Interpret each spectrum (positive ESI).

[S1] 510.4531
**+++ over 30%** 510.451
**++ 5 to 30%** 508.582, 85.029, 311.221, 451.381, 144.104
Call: Tentative composition C31H60NO4+. Retention time: 579 s.

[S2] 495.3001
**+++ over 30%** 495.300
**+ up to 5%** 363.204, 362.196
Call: Tentative composition C33H39N2O2+. A better scan would help confirm this. Retention time: 588 s.

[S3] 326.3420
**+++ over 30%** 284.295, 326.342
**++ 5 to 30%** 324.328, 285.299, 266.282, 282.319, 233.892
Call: C21H44NO+; most likely C21H43NO as [M+H]+. No structure assigned. A better scan would help confirm this. (p = 0.82). Retention time: 590 s.
Peak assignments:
- m/z 326.342 precursor
- m/z 284.295 C18H38NO+ loss of C3H6

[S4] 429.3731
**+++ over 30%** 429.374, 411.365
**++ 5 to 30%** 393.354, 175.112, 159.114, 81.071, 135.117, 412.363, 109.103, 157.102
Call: Ion formula C29H49O2+; adduct and structure open. Retention time: 597 s.

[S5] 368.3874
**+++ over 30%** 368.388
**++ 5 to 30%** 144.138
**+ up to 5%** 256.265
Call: Ion formula C24H50NO+; adduct and structure open. A better scan would help confirm this. (p = 0.96). Retention time: 620 s.
Ranked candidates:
- cethexonium, CCCCCCCCCCCCCCCC[N+](C)(C)C1CCCCC1O as [M]+, p=6%
- N-hexadecyloctanamide, CCCCCCCCCCCCCCCCNC(=O)CCCCCCC as [M+H]+, p=5%
- other, p=89%
Peak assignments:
- m/z 368.388 precursor
- m/z 144.138 C8H18NO+

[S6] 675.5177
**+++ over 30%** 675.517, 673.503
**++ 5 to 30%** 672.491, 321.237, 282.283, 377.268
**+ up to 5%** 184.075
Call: Tentative composition C39H72NaO7+. A better scan would help confirm this. Retention time: 644 s.

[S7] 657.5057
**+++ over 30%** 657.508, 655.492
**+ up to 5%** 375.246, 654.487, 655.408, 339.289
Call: Ion formula C39H70NaO6+; adduct and structure open. Retention time: 646 s.

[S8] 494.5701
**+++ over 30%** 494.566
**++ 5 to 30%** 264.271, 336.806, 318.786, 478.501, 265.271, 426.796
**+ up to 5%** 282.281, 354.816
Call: Likely inorganic or metal-containing ion. (p = 0.65). Retention time: 648 s.

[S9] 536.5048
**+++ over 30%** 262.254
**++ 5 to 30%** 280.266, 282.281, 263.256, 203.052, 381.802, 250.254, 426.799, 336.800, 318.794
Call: Tentative composition C34H66NO3+. A better scan would help confirm this. Retention time: 653 s.

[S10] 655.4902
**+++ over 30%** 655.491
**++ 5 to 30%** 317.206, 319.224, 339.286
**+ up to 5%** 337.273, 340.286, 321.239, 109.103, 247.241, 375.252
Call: Tentative composition C39H68NaO6+. (p = 0.79). Retention time: 658 s.
Peak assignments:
- m/z 655.491 precursor
- m/z 339.286 C19H40NaO3+
- m/z 337.273 C21H37O3+
- m/z 321.239 C18H34NaO3+
- m/z 319.224 C18H32NaO3+

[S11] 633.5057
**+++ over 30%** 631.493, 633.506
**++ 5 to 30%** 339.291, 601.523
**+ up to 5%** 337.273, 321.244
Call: Tentative composition C37H70NaO6+. Retention time: 663 s.

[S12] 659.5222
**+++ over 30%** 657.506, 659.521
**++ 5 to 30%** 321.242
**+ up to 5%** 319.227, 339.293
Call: Ion formula C39H72NaO6+; adduct and structure open. Retention time: 666 s.

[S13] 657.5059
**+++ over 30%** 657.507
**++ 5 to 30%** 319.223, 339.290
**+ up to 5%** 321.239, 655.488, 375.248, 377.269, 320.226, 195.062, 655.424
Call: Ion formula C39H70NaO6+; adduct and structure open. Retention time: 667 s.

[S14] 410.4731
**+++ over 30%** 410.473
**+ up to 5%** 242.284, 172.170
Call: Tentative composition C28H60N+. A better scan would help confirm this. (p = 0.76). Retention time: 668 s.
Peak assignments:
- m/z 410.473 precursor
- m/z 242.284 C16H36N+

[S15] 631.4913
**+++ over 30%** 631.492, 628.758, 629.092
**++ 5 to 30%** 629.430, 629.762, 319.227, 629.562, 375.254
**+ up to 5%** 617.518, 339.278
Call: Tentative composition C37H68NaO6+. Some main peaks are unassigned, so the spectrum may be mixed. Retention time: 670 s.

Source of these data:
Source given for the study: food metagenome
Instrument: maXis
Preparation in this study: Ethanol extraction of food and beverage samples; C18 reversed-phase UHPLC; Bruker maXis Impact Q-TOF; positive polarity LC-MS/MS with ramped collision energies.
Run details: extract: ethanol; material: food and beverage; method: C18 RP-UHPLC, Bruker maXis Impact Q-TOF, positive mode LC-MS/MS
Dataset: Global Foodomics dataset 3500
Accession: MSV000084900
